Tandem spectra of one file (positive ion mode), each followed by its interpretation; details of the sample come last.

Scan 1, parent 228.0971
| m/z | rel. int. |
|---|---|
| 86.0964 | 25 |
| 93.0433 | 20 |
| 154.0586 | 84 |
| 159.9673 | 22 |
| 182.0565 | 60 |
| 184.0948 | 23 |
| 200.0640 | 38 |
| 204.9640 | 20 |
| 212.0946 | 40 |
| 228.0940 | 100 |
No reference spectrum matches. Formula: undetermined. Low-mass fragments fit 86.0964 C5H12N+. Retention 85 s.

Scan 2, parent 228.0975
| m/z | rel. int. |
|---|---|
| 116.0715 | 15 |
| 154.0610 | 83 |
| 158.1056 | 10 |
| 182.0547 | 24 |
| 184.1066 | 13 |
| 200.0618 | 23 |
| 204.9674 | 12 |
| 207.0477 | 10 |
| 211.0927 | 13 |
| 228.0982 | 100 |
Best ion formula, uncertain: C9H14N3O4+. Retention 87 s.

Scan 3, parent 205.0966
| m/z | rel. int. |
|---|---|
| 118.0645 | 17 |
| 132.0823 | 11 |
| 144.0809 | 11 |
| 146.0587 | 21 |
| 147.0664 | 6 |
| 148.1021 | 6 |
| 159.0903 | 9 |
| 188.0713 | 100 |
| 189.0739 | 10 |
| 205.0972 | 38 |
Ion formula C11H13N2O2+; adduct and structure open. A better scan would help confirm this. Retention 89 s.

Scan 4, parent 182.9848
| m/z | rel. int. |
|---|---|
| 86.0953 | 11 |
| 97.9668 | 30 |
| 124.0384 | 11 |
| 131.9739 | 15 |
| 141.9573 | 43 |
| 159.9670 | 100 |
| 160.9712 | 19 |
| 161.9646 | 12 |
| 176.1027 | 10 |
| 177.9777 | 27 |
Reads as inorganic or metal-containing ion. Retention 90 s.

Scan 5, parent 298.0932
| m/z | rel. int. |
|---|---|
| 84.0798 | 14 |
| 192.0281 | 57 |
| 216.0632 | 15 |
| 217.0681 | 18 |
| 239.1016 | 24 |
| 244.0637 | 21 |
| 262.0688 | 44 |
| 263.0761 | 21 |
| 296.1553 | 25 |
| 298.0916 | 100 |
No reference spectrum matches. Formula: undetermined. Low-mass fragments fit 84.0798 C5H10N+. Retention 90 s.

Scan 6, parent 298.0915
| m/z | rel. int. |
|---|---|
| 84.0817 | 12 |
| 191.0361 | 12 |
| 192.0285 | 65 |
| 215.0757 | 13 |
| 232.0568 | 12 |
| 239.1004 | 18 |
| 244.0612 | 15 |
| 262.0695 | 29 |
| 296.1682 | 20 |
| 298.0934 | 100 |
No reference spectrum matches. Formula: undetermined. Neutral losses: 2 H2O to 262.0695. Retention 91 s.

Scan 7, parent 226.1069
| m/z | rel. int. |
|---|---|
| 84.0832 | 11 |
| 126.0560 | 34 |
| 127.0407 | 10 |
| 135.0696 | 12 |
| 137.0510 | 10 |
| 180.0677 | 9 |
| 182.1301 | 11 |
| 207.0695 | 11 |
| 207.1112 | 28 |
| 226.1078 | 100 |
Best ion formula, uncertain: C11H16NO4+. Retention 91 s.

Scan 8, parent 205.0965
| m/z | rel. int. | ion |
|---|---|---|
| 118.0635 | 6 | C8H8N+ from *c1c[nH]c2ccccc12 |
| 144.0802 | 6 | C10H10N+ (loss of CH3NO2) |
| 146.0583 | 26 | C9H8NO+ (loss of C2H5NO) |
| 159.0925 | 8 |  |
| 188.0694 | 100 | C11H10NO2+ (loss of NH3) |
| 189.0726 | 11 |  |
| 205.0959 | 27 | C11H13N2O2+ (precursor) |
Likely Tryptophan, NC(Cc1c[nH]c2ccccc12)C(=O)O (C11H12N2O2, [M+H]+). Likely class: Indoles and derivatives. Retention 92 s.
Possible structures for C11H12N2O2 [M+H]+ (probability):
  82% Tryptophan, NC(Cc1c[nH]c2ccccc12)C(=O)O
  18% none of these

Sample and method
Species: Mus musculus
Mass spectrometer: Bruker impact HD (Q-TOF)
Preparation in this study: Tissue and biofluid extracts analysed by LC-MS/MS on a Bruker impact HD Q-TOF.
Treatment: saline (vehicle control)
Time: embryonic day 17.5
Material: feces
Project: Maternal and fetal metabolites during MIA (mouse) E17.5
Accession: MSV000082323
